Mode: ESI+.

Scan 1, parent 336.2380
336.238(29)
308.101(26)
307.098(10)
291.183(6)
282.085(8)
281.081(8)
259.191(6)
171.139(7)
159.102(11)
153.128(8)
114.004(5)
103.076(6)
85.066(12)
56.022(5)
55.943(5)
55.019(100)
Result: Small ions: 171.139 C10H19O2+, 159.102 C8H15O3+, 103.076 C5H11O2+, 85.066 C5H9O+. Formula: undetermined. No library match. Elutes at 7.0 min.

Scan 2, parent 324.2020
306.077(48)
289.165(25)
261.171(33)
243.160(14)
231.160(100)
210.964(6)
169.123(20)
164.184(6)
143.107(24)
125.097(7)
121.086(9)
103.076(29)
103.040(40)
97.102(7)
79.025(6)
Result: Small ions: 121.086 C5H13O3+, 103.076 C5H11O2+, 103.040 C4H7O3+, 97.102 C7H13+. Formula: undetermined. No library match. Elutes at 7.6 min.

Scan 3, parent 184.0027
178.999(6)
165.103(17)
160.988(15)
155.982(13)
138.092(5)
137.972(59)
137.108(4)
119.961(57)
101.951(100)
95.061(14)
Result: Likely inorganic or metal-containing ion. Elutes at 7.1 min.

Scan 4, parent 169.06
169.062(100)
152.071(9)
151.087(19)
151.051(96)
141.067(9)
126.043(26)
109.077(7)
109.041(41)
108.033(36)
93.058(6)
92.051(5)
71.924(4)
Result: Small ions: 141.067 C6H9N2O2+, 109.077 C6H9N2+, 109.041 C5H5N2O+, 92.051 C6H6N+. Formula: undetermined. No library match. Elutes at 8.8 min.

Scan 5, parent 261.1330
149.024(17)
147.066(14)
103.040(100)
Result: Small ions: 103.040 C4H7O3+. Formula: undetermined. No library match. Elutes at 9.8 min.

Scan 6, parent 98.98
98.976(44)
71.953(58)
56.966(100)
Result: Likely inorganic or metal-containing ion. Elutes at 7.6 min.

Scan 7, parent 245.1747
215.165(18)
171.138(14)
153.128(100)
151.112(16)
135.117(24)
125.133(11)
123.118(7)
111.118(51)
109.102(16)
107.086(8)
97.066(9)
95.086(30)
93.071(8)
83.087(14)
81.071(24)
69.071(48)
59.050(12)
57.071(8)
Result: Small ions: 153.128 C10H17O+, 125.133 C9H17+, 123.118 C9H15+, 111.118 C8H15+, 109.102 C8H13+, 97.066 C6H9O+, 95.086 C7H11+, 83.087 C6H11+, 81.071 C6H9+. Formula: undetermined. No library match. Elutes at 7.0 min.

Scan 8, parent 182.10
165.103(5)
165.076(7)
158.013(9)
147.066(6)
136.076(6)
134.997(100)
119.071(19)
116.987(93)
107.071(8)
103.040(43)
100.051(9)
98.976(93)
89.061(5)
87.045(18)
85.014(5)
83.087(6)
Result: Formula: undetermined. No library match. Elutes at 7.7 min.

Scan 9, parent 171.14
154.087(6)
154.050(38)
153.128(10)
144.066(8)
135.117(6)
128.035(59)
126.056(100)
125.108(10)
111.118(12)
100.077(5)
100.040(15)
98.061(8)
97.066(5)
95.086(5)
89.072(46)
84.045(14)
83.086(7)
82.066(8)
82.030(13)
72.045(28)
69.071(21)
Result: Small ions: 153.128 C10H17O+, 111.118 C8H15+, 95.086 C7H11+, 83.086 C6H11+. Formula: undetermined. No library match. Elutes at 7.3 min.

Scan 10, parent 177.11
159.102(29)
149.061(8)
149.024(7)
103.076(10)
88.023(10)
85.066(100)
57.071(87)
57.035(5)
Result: Small ions: 103.076 C5H11O2+. Formula: undetermined. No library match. Elutes at 6.9 min.

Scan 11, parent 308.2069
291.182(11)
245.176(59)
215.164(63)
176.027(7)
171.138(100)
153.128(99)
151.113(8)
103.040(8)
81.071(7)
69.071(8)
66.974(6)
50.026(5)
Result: Small ions: 151.113 C10H15O+, 103.040 C4H7O3+, 81.071 C6H9+. Formula: undetermined. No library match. Elutes at 7.1 min.

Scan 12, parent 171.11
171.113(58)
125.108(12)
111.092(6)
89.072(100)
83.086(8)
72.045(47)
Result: Small ions: 89.072 C3H9N2O+. Formula: undetermined. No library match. Elutes at 8.3 min.

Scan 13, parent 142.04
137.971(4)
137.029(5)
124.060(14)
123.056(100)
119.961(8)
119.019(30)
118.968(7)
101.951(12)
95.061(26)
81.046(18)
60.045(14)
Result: Formula: undetermined. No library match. Elutes at 9.0 min.

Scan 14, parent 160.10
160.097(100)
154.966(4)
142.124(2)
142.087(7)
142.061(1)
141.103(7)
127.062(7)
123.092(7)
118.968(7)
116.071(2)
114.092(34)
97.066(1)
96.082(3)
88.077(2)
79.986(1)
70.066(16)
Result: Formula: undetermined. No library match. Elutes at 8.4 min.

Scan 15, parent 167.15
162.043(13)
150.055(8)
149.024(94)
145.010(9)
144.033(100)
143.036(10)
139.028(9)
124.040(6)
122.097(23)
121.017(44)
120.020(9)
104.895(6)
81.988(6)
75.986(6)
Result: Formula: undetermined. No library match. Elutes at 8.6 min.

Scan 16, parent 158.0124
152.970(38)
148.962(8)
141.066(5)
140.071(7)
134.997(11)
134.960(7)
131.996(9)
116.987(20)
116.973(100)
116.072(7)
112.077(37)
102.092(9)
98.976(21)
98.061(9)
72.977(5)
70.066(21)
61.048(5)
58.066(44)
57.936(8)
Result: Likely inorganic or metal-containing ion. Elutes at 7.3 min.

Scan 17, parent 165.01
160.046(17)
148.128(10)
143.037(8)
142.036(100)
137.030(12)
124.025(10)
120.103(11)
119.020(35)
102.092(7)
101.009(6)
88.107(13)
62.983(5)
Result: Formula: undetermined. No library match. Elutes at 9.0 min.

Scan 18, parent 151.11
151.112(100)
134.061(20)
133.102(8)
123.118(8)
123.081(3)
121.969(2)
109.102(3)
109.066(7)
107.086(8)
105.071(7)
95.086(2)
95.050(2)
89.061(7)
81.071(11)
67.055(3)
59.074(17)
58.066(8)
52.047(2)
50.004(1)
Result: Small ions: 109.102 C8H13+, 107.086 C8H11+, 105.071 C8H9+, 95.086 C7H11+, 89.061 C4H9O2+, 81.071 C6H9+. Often a marker: 89.061 (polyethylene glycol unit); isomers are possible. Formula: undetermined. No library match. Elutes at 7.0 min.

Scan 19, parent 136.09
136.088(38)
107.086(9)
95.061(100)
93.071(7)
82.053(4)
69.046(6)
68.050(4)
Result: Small ions: 107.086 C8H11+, 93.071 C7H9+. Formula: undetermined. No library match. Elutes at 7.0 min.

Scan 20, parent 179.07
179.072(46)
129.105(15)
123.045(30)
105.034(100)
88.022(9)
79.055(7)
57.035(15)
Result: Small ions: 123.045 C7H7O2+, 79.055 C6H7+. Formula: undetermined. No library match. Elutes at 7.7 min.

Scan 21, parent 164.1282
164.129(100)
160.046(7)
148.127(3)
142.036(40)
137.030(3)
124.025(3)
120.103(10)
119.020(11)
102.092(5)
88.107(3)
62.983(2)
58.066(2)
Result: Small ions: 120.103 C5H14NO2+, 102.092 C5H12NO+. Formula: undetermined. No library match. Elutes at 9.0 min.

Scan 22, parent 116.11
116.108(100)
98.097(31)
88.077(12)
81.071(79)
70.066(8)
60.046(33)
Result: Formula: undetermined. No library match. Elutes at 8.5 min.

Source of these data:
Organism: Sphingomonas_sp
Acquired on: Q Exactive
Preparation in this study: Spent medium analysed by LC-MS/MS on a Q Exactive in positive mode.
Strain: URHD0057
Treatment: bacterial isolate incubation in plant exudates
Method: Q Exactive, positive mode, LC-MS/MS
Material: spent medium
Dataset: Avena isolates exudates uptake
